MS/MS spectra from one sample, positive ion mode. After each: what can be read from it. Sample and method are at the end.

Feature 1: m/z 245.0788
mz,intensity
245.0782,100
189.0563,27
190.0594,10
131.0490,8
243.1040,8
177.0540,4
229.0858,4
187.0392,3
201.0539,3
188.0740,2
Best ion formula, uncertain: C12H14NaO4+. A better scan would help confirm this. Observed at 298 s.

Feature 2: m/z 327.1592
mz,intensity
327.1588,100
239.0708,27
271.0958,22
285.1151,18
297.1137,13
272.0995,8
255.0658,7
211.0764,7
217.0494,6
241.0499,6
Ion formula C20H23O4+; adduct and structure open. A better scan would help confirm this. Observed at 298 s.

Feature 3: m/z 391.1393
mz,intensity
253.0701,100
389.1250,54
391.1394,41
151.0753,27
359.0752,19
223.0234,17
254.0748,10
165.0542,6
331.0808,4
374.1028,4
Likely formula C20H22O8 ([M+H]+, ion C20H23O8+). Observed at 301 s.
Fragment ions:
- 391.1394 = C20H23O8+ precursor
- 331.0808 = C17H15O7+ (loss of C3H8O)
- 253.0701 = C12H13O6+ (loss of C8H10O2)
- 223.0234 = C10H7O6+ (loss of C10H16O2)
- 165.0542 = C9H9O3+
- 151.0753 = C9H11O2+

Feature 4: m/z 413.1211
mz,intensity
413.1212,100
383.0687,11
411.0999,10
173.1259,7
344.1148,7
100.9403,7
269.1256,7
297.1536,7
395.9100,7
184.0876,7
Best ion formula, uncertain: C20H22NaO8+. Another ion of the same compound would help confirm this. Observed at 301 s.

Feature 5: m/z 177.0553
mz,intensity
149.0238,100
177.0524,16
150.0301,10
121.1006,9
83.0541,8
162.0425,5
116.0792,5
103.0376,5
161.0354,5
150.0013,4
Ion formula C10H9O3+; adduct and structure open. A better scan would help confirm this. Observed at 301 s.
Chance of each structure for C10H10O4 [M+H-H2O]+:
- 0.32 Monoethyl phthalate, CCOC(=O)c1ccccc1C(=O)O
- 0.68 other
Fragment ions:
- 149.0238 = C8H5O3+ (loss of C2H4)

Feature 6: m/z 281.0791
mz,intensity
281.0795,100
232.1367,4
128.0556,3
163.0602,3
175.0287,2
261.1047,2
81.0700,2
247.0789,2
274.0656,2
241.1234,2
Best ion formula, uncertain: C15H14NaO4+. A better scan would help confirm this. Observed at 302 s.

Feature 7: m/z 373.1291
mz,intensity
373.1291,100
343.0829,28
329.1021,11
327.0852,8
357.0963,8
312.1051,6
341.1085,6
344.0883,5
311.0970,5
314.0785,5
Likely formula C20H20O7 ([M+H]+, ion C20H21O7+). Observed at 303 s.

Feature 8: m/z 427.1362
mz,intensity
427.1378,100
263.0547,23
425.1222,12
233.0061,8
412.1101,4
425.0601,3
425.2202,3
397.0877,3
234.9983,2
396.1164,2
Best ion formula, uncertain: C21H24NaO8+. Observed at 304 s.
Chance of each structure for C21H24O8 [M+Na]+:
- 0.14 Citromitin, COc1ccc(C2CC(=O)c3c(OC)c(OC)c(OC)c(OC)c3O2)cc1OC
- 0.03 COCOc1ccc(C=CC(=O)c2c(O)cc(OCOC)cc2OCOC)cc1
- 0.83 other
Fragment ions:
- 427.1378 = C21H24NaO8+ precursor
- 263.0547 = C13H11O6+ (loss of C8H13NaO2)
- 233.0061 = C9H6NaO6+ (loss of C12H18O2)

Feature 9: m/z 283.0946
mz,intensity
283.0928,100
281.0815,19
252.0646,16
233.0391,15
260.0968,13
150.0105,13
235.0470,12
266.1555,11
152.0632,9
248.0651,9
Ion formula C15H16NaO4+; adduct and structure open. Another ion of the same compound would help confirm this. Observed at 305 s.

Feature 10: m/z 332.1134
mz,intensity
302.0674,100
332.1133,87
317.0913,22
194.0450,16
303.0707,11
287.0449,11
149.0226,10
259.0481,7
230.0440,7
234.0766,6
Ion formula C17H18NO6+; adduct and structure open. Observed at 306 s.

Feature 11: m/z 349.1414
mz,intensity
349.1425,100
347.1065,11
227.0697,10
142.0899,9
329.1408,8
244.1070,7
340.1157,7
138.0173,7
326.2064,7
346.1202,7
Best ion formula, uncertain: C20H22NaO4+. Another ion of the same compound would help confirm this. Observed at 308 s.

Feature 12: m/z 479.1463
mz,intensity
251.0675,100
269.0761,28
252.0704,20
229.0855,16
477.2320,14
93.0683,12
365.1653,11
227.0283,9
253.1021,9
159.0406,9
Ion formula C28H24NaO6+; adduct and structure open. A better scan would help confirm this. Observed at 308 s.
Fragment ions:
- 253.1021 = C20H13+
- 251.0675 = C14H12NaO3+
- 229.0855 = C14H13O3+

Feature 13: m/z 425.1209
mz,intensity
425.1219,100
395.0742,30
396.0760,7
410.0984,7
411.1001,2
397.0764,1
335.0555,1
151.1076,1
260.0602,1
Likely Nobiletin, COc1ccc(-c2cc(=O)c3c(OC)c(OC)c(OC)c(OC)c3o2)cc1OC (C21H22O8, [M+Na]+). Likely class: Flavonoids. Observed at 311 s.
Chance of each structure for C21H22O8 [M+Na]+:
- 0.72 Nobiletin, COc1ccc(-c2cc(=O)c3c(OC)c(OC)c(OC)c(OC)c3o2)cc1OC
- 0.28 other
Fragment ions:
- 425.1219 = C21H22NaO8+ precursor
- 410.0984 = C20H19NaO8+•
- 395.0742 = C19H16NaO8+ (loss of C2H6)

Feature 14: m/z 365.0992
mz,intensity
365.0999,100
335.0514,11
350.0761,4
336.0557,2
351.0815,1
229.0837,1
Tentatively 6-Demethoxytangeretin, COc1ccc(-c2cc(=O)c3c(OC)cc(OC)c(OC)c3o2)cc1 or a related isomer (C19H18O6, [M+Na]+). Likely class: Flavonoids. Observed at 318 s.
Chance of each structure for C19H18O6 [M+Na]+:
- 0.30 Scutellarein tetramethyl ether, COc1ccc(-c2cc(=O)c3c(OC)c(OC)c(OC)cc3o2)cc1
- 0.07 6-Demethoxytangeretin, COc1ccc(-c2cc(=O)c3c(OC)cc(OC)c(OC)c3o2)cc1
- 0.63 other
Fragment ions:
- 365.0999 = C19H18NaO6+ precursor
- 350.0761 = C18H15NaO6+•
- 335.0514 = C17H12NaO6+ (loss of C2H6)
- 229.0837 = C12H14NaO3+ (loss of C7H4O3)

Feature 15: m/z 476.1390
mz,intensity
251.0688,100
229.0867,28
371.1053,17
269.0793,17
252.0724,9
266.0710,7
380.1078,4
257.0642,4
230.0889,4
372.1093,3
Formula: undetermined. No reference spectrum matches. Observed at 322 s.

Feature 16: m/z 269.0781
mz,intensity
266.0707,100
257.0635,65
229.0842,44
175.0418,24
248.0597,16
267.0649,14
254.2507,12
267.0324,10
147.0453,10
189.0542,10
Best ion formula, uncertain: C14H14NaO4+. A better scan would help confirm this. Much of the strong signal is not assigned to this ion. Observed at 325 s.

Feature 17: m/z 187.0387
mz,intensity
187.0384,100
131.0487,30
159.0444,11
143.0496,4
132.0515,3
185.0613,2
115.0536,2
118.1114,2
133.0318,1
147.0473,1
Tentatively angelicin, O=c1ccc2ccc3occc3c2o1 or a related isomer (C11H6O3, [M+H]+). A better scan would help confirm this. Observed at 325 s.
Chance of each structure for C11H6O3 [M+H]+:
- 0.04 O=c1cc2ccoc3ccoc(c1)c23
- 0.04 angelicin, O=c1ccc2ccc3occc3c2o1
- 0.03 furo[2,3-g]chromen-6-one, O=c1ccc2cc3occc3cc2o1
- 0.03 Psoralen, O=c1ccc2cc3ccoc3cc2o1
- 0.03 Bakuchicin, O=c1ccc2c(ccc3ccoc32)o1
- 0.83 other
Fragment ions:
- 187.0384 = C11H7O3+ precursor
- 159.0444 = C10H7O2+ (loss of CO)
- 143.0496 = C10H7O+ (loss of CO2)
- 131.0487 = C9H7O+ (loss of C2O2)
- 115.0536 = C9H7+ (loss of C2O3)

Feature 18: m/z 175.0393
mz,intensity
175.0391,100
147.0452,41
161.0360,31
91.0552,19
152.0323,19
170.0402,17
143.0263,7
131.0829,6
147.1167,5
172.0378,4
Ion formula C10H7O3+; adduct and structure open. A better scan would help confirm this. Observed at 326 s.

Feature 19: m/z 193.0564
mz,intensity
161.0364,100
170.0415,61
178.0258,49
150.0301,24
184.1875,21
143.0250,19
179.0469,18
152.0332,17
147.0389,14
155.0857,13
Formula: undetermined. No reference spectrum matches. Observed at 327 s.

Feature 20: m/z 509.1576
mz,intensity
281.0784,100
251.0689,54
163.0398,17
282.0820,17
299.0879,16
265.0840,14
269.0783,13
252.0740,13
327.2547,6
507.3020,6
Likely formula C29H26O7 ([M+Na]+, ion C29H26NaO7+). A better scan would help confirm this. Observed at 327 s.
Fragment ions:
- 299.0879 = C15H16NaO5+
- 281.0784 = C15H14NaO4+
- 269.0783 = C14H14NaO4+
- 265.0840 = C15H14NaO3+
- 163.0398 = C9H7O3+

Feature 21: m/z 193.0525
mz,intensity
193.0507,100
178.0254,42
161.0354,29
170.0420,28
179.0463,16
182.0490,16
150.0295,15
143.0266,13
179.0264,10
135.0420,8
Formula: undetermined. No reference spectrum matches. Observed at 328 s.

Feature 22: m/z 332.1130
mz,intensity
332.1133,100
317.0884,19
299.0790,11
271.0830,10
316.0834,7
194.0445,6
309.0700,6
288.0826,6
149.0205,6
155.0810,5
Likely formula C17H17NO6 ([M+H]+, ion C17H18NO6+). Observed at 331 s.

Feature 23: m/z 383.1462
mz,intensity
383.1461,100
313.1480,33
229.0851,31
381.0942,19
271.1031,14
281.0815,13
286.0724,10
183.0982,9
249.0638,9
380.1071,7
Best ion formula, uncertain: C20H24NaO6+. A better scan would help confirm this. Observed at 331 s.

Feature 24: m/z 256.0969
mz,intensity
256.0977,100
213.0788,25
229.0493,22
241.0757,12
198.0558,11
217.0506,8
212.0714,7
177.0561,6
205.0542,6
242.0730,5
Ion formula C15H14NO3+; adduct and structure open. A better scan would help confirm this. Observed at 331 s.

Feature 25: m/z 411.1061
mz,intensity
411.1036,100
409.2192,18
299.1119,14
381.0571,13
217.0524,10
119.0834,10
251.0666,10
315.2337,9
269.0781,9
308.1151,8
Best ion formula, uncertain: C20H20NaO8+. A better scan would help confirm this. Observed at 331 s.

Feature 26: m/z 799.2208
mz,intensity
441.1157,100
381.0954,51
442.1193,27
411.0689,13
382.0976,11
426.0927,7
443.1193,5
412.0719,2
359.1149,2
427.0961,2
Best ion formula, uncertain: C40H40NaO16+. Observed at 336 s.
Fragment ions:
- 441.1157 = C21H22NaO9+
- 411.0689 = C19H16NaO9+

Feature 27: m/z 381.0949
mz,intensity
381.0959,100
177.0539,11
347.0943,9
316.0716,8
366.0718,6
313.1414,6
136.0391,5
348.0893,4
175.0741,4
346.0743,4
Best ion formula, uncertain: C19H18NaO7+. Observed at 336 s.

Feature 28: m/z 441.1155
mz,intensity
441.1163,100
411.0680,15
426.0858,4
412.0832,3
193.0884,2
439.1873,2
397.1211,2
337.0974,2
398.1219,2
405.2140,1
Best ion formula, uncertain: C21H22NaO9+. Observed at 338 s.

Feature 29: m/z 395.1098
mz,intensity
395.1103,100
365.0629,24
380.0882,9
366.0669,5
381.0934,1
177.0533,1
Likely Tangeritin, COc1ccc(-c2cc(=O)c3c(OC)c(OC)c(OC)c(OC)c3o2)cc1 or a close isomer (C20H20O7, [M+Na]+). Likely class: Flavonoids. Observed at 339 s.
Chance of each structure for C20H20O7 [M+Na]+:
- 0.40 Tangeritin, COc1ccc(-c2cc(=O)c3c(OC)c(OC)c(OC)c(OC)c3o2)cc1
- 0.05 5,6,7,8-tetramethoxy-2-(2-methoxyphenyl)chromen-4-one, COc1ccccc1-c1cc(=O)c2c(OC)c(OC)c(OC)c(OC)c2o1
- 0.04 Sinensetin, COc1ccc(-c2cc(=O)c3c(OC)c(OC)c(OC)cc3o2)cc1OC
- 0.51 other
Fragment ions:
- 395.1103 = C20H20NaO7+ precursor
- 365.0629 = C18H14NaO7+ (loss of C2H6)

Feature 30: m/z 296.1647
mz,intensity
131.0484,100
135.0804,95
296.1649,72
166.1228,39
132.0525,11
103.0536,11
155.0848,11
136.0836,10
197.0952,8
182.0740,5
Likely Herclavine, COc1ccc(CCN(C)C(=O)C=Cc2ccccc2)cc1 (C19H21NO2, [M+H]+). Likely class: Cinnamic acids and derivatives. Observed at 342 s.
Chance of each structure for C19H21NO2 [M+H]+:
- 0.76 Herclavine, COc1ccc(CCN(C)C(=O)C=Cc2ccccc2)cc1
- 0.24 other
Fragment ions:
- 296.1649 = C19H22NO2+ precursor
- 197.0952 = C14H13O+ (loss of C5H9NO)
- 166.1228 = C10H16NO+ (loss of C9H6O)
- 155.0848 = C12H11+ (loss of C7H11NO2)
- 135.0804 = C9H11O+ (loss of C10H11NO)
- 131.0484 = C9H7O+ (loss of C10H15NO)
- 103.0536 = C8H7+ (piece *C=Cc1ccccc1)

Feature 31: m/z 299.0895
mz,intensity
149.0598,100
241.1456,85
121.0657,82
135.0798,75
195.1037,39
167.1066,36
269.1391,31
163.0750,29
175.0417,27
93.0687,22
Best ion formula, uncertain: C15H16NaO5+. A better scan would help confirm this. Observed at 345 s.

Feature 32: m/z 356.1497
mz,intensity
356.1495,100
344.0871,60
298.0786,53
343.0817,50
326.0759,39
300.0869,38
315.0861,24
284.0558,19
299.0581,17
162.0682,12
Best ion formula, uncertain: C20H22NO5+. Much of the strong signal is not assigned to this ion. Observed at 345 s.

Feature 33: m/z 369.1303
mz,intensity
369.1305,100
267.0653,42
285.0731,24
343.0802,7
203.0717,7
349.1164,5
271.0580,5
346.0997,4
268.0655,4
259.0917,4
Likely formula C19H22O6 ([M+Na]+, ion C19H22NaO6+). Likely class: Coumarins and derivatives. Observed at 347 s.
Fragment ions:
- 369.1305 = C19H22NaO6+ precursor
- 285.0731 = C14H14NaO5+ (loss of C5H8O)
- 271.0580 = C13H12NaO5+ (loss of C6H10O)
- 267.0653 = C16H11O4+ (loss of C3H11NaO2)

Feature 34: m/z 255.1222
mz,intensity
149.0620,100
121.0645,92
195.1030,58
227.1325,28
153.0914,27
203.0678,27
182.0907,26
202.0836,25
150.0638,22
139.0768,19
Ion formula C13H19O5+; adduct and structure open. A better scan would help confirm this. Much of the strong signal is not assigned to this ion. Observed at 347 s.

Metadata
Organism: Citrus sinensis
Mass spectrometer: maXis 4G
Preparation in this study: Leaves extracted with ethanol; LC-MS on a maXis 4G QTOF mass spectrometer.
Material: leaf
Method: maXis 4G LC-MS
Extract: ethanol
Title: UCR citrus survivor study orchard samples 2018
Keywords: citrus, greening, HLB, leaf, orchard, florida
